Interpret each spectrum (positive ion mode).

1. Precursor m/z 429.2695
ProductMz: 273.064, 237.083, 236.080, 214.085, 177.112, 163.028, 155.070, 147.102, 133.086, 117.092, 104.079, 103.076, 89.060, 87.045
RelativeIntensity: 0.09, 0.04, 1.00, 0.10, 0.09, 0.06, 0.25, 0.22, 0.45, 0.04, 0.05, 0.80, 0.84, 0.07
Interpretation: C19H41O10+; most likely C19H40O10 as [M+H]+. No structure assigned. Class: Organooxygen compounds. tR 261 s.
Structure candidates for C19H40O10 [M+H]+, most likely first: nonaethylene glycol monomethyl ether, COCCOCCOCCOCCOCCOCCOCCOCCOCCO 0.23 | not listed 0.77
Annotated peaks: 87.045 C4H7O2+ | 89.060 C4H9O2+ | 103.076 C5H11O2+ | 147.102 C7H15O3+ | 177.112 C8H17O4+

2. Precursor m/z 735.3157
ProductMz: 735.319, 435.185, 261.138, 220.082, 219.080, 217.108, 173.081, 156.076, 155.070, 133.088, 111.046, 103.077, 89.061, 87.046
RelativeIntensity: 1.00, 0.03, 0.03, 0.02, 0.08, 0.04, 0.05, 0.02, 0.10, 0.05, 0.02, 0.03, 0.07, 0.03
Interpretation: Tentative composition C32H56KO16+. Another ion of the same compound would help confirm this. tR 261 s.
Annotated peaks: 87.046 C4H7O2+ | 89.061 C4H9O2+ | 103.077 C5H11O2+ | 111.046 C6H7O2+ | 173.081 C8H13O4+ | 217.108 C10H17O5+ | 435.185 C19H31O11+ | 735.319 precursor

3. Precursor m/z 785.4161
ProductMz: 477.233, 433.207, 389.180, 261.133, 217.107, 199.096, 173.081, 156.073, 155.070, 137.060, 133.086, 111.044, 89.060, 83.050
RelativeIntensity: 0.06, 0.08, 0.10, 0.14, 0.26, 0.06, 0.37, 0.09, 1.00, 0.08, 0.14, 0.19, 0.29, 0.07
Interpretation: Tentative composition C36H65O18+. Another ion of the same compound would help confirm this. tR 263 s.
Annotated peaks: 83.050 C5H7O+ | 89.060 C4H9O2+ | 111.044 C6H7O2+ | 137.060 C8H9O2+ | 173.081 C8H13O4+ | 199.096 C10H15O4+ | 217.107 C10H17O5+ | 261.133 C12H21O6+ | 389.180 C18H29O9+ | 433.207 C20H33O10+ | 477.233 C22H37O11+

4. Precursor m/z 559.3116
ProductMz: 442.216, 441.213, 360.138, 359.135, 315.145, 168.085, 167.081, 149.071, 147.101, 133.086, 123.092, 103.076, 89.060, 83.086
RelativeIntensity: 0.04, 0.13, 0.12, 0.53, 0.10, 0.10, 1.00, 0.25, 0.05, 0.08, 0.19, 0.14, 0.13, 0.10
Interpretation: Low-mass fragments fit 89.060 C4H9O2+, 83.086 C6H11+. No confident formula. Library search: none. tR 264 s.

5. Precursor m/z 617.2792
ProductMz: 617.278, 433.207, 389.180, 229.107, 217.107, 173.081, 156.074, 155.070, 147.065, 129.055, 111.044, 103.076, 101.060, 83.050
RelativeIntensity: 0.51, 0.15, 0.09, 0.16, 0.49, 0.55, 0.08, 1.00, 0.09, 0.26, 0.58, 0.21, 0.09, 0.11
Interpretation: C27H46NaO14+; most likely C27H46O14 as [M+Na]+. No structure assigned. Another ion of the same compound would help confirm this. tR 264 s.
Annotated peaks: 83.050 C5H7O+ | 101.060 C5H9O2+ | 103.076 C5H11O2+ | 111.044 C6H7O2+ | 129.055 C6H9O3+ | 147.065 C6H11O4+ | 173.081 C8H13O4+ | 617.278 precursor

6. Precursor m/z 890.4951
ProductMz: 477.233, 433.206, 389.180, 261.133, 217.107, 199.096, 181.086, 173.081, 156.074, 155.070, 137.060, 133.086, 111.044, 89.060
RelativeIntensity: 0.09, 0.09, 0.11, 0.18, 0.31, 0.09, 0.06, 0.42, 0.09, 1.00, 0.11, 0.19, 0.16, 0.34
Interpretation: Tentative composition C40H76NO20+. tR 266 s.
Annotated peaks: 89.060 C4H9O2+ | 111.044 C6H7O2+ | 137.060 C8H9O2+ | 173.081 C8H13O4+ | 181.086 C10H13O3+ | 199.096 C10H15O4+ | 217.107 C10H17O5+ | 261.133 C12H21O6+ | 389.180 C18H29O9+

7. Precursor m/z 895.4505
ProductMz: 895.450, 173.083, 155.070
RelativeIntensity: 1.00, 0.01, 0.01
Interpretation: Tentative composition C40H72NaO20+. Another ion of the same compound would help confirm this. tR 266 s.

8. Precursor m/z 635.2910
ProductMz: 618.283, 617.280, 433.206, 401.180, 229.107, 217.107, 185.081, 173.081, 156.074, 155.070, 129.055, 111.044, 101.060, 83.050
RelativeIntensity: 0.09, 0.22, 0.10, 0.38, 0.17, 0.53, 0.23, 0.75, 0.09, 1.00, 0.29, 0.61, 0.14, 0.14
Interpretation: C29H47O15+; most likely C29H46O15 as [M+H]+. No structure assigned. tR 266 s.
Annotated peaks: 83.050 C5H7O+ | 101.060 C5H9O2+ | 111.044 C6H7O2+ | 129.055 C6H9O3+ | 173.081 C8H13O4+ | 185.081 C9H13O4+ | 217.107 C10H17O5+ | 229.107 C11H17O5+ | 401.180 C19H29O9+ | 433.206 C20H33O10+ | 617.280 C29H45O14+ (loss of H2O)

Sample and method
Source: Homo sapiens
Mass spectrometer: Q Exactive
Study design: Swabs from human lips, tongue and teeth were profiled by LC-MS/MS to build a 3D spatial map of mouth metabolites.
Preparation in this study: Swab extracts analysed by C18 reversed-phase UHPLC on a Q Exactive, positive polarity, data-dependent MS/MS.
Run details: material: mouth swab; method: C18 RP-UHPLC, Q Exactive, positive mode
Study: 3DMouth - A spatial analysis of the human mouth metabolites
